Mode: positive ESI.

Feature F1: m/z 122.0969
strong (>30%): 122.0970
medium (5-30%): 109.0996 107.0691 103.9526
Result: Tentative composition C8H12N+. A better scan would help confirm this. Retention time: 8.7 min.

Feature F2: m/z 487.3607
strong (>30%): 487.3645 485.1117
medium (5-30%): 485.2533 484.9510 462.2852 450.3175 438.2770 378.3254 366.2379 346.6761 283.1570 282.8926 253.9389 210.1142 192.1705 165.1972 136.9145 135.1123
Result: Fragments with one fitting formula: 135.1123 C5H15N2O2+. Retention time: 7.2 min.

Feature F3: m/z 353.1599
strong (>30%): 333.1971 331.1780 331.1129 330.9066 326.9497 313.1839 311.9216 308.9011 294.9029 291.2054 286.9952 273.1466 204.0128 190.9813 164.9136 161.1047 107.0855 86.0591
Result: Fragments with one fitting formula: 107.0855 C8H11+, 86.0591 C4H8NO+. Retention time: 4.8 min.

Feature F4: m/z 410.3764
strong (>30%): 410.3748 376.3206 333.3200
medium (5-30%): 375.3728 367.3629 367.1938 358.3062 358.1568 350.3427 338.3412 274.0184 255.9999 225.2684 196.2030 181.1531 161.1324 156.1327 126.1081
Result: Fragments with one fitting formula: 161.1324 C12H17+. Retention time: 5.5 min.

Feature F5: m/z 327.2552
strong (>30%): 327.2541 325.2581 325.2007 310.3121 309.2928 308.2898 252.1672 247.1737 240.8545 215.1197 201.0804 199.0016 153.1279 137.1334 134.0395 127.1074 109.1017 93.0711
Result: Fragments with one fitting formula: 153.1279 C10H17O+, 137.1334 C10H17+, 109.1017 C8H13+. Retention time: 7.1 min.

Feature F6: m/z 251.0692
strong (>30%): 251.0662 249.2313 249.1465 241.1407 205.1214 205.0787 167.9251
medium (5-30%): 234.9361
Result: Tentative composition C14H12NaO3+. Another ion of the same compound would help confirm this. Much of the strong signal is not assigned to this ion. Retention time: 5.5 min.

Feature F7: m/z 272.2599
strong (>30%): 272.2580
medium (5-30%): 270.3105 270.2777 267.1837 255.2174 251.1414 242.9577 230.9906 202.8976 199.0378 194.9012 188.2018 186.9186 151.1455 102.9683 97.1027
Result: Tentative composition C16H34NO2+. A better scan would help confirm this. Much of the strong signal is not assigned to this ion. Retention time: 5.3 min.

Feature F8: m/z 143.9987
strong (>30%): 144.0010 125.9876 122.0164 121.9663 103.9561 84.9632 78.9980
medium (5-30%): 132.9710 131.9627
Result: Reads as inorganic or metal-containing ion. (p = 0.80). Retention time: 5.8 min.

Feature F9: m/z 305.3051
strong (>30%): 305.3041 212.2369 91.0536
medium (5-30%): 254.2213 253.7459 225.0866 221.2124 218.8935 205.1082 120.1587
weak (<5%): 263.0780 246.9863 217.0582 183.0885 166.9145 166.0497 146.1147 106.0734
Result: Tentative composition C21H38N+. What was isolated is the M+1 isotope of that ion. (p = 0.88). Retention time: 5.7 min.

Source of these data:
Organism: Homo sapiens
MS platform: maXis
Study design: Skin molecules were sampled by swabbing the hands of volunteers and their mobile phones to test whether traces of a person can be detected on objects. Runs cover several hand samples per volunteer plus one phone sample.
Sample: extract: ethanol-water (1:1); material: hand skin swab; clinical group: healthy; method: C18 reverse phase, ESI positive, maXis
Study: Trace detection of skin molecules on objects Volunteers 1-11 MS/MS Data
